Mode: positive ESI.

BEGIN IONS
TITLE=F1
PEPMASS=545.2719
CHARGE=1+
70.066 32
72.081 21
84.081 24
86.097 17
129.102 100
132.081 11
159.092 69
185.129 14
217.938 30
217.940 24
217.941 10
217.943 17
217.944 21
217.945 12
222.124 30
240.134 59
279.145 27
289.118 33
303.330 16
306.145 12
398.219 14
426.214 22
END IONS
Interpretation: Tentative composition C26H37N6O7+. Confidence 0.57. RT 458 s.
Peaks:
m/z 70.066 C4H8N+
m/z 72.081 C4H10N+
m/z 84.081 C5H10N+
m/z 86.097 C5H12N+
m/z 129.102 C6H13N2O+
m/z 132.081 C9H10N+
m/z 159.092 C10H11N2+
m/z 185.129 C9H17N2O2+
m/z 222.124 C11H16N3O2+
m/z 240.134 C11H18N3O3+
m/z 289.118 C15H17N2O4+
m/z 306.145 C15H20N3O4+
m/z 426.214 C22H28N5O4+

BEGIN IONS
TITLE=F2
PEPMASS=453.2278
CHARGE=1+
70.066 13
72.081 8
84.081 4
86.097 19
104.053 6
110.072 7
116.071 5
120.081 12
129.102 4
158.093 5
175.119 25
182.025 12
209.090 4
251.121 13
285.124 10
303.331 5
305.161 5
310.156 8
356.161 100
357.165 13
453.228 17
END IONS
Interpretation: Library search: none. No formula scored well. Fragments with one fitting formula: 158.093 C6H12N3O2+, 120.081 C8H10N+, 116.071 C5H10NO2+, 110.072 C5H8N3+, 86.097 C5H12N+, 72.081 C4H10N+, 70.066 C4H8N+. RT 459 s.

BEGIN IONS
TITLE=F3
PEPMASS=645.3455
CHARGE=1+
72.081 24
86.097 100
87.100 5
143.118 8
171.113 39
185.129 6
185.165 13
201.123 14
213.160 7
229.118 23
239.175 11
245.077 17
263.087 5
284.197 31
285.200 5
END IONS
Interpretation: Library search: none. Candidate ion formulas, none certain: C28H49N6O11+, score 0.12. Fragments with one fitting formula: 143.118 C7H15N2O+, 86.097 C5H12N+, 72.081 C4H10N+. RT 463 s.

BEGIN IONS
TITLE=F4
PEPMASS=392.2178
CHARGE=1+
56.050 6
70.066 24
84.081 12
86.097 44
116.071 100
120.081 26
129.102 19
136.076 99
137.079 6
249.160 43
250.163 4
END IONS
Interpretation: Tentatively Tyr-Ile-Pro, CCC(C)C(NC(=O)C(N)Cc1ccc(O)cc1)C(=O)N1CCCC1C(=O)O or a related isomer (C20H29N3O5, [M+H]+). Class: Carboxylic acids and derivatives. Confidence 0.52. RT 467 s.
Peaks:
m/z 56.050 C3H6N+
m/z 70.066 C4H8N+
m/z 84.081 C5H10N+
m/z 86.097 C5H12N+
m/z 116.071 C5H10NO2+
m/z 120.081 C8H10N+
m/z 129.102 C6H13N2O+
m/z 136.076 C8H10NO+
m/z 249.160 C14H21N2O2+
Chance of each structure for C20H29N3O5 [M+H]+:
Tyr-Ile-Pro, CCC(C)C(NC(=O)C(N)Cc1ccc(O)cc1)C(=O)N1CCCC1C(=O)O, p=24%
Tyr-Leu-Pro, CC(C)CC(NC(=O)C(N)Cc1ccc(O)cc1)C(=O)N1CCCC1C(=O)O, p=5%
Leu-Tyr-Pro, CC(C)CC(N)C(=O)NC(Cc1ccc(O)cc1)C(=O)N1CCCC1C(=O)O, p=3%
Ile-Tyr-Pro, CCC(C)C(N)C(=O)NC(Cc1ccc(O)cc1)C(=O)N1CCCC1C(=O)O, p=3%
not listed, p=65%

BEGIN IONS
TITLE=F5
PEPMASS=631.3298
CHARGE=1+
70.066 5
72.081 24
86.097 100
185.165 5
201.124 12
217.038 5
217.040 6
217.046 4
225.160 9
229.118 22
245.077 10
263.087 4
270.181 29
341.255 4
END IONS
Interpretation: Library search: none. No formula scored well. Fragments with one fitting formula: 86.097 C5H12N+, 72.081 C4H10N+, 70.066 C4H8N+. RT 468 s.

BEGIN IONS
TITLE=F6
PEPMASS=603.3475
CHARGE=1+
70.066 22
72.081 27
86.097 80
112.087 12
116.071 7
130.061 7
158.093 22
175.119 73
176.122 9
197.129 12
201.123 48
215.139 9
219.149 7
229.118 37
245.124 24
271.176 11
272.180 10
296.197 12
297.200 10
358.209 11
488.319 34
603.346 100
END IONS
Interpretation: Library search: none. No formula scored well. Fragments with one fitting formula: 158.093 C6H12N3O2+, 116.071 C5H10NO2+, 112.087 C5H10N3+, 86.097 C5H12N+, 72.081 C4H10N+, 70.066 C4H8N+. RT 469 s.

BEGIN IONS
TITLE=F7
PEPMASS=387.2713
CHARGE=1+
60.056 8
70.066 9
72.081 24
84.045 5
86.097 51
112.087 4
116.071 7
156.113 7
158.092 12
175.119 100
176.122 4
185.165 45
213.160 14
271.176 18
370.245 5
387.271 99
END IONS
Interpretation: Tentatively VIR, CCC(C)C(NC(=O)C(N)C(C)C)C(=O)NC(CCCN=C(N)N)C(=O)O or a related isomer (C17H34N6O4, [M+H]+). Class: Polypeptides. Confidence 0.52. RT 472 s.
Peaks:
m/z 70.066 C4H8N+
m/z 72.081 C4H10N+
m/z 84.045 C4H6NO+
m/z 86.097 C5H12N+
m/z 112.087 C5H10N3+
m/z 116.071 C5H10NO2+
m/z 156.113 C7H14N3O+
m/z 158.092 C6H12N3O2+
m/z 175.119 C6H15N4O2+
m/z 185.165 C10H21N2O+
m/z 213.160 C11H21N2O2+
m/z 271.176 C12H23N4O3+
m/z 370.245 C17H32N5O4+
m/z 387.271 C17H35N6O4+ (precursor)
Chance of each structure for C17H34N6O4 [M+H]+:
VIR, CCC(C)C(NC(=O)C(N)C(C)C)C(=O)NC(CCCN=C(N)N)C(=O)O, p=9%
valylleucylarginine, CC(C)CC(NC(=O)C(N)C(C)C)C(=O)NC(CCCN=C(N)N)C(=O)O, p=9%
not listed, p=82%

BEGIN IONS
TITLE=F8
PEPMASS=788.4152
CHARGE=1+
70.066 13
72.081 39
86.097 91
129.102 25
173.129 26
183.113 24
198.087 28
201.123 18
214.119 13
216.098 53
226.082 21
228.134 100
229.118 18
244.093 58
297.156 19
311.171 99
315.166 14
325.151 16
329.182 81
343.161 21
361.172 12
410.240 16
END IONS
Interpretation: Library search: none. No formula scored well. Fragments with one fitting formula: 129.102 C6H13N2O+, 86.097 C5H12N+, 72.081 C4H10N+, 70.066 C4H8N+. RT 476 s.

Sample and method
Organism: Vipera
MS platform: Q Exactive HF
Preparation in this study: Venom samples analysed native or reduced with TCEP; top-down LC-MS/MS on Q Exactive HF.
Material: venom
Treatment: native (not reduced)
Project: Top-down venomics of 12 turkish viper species
MassIVE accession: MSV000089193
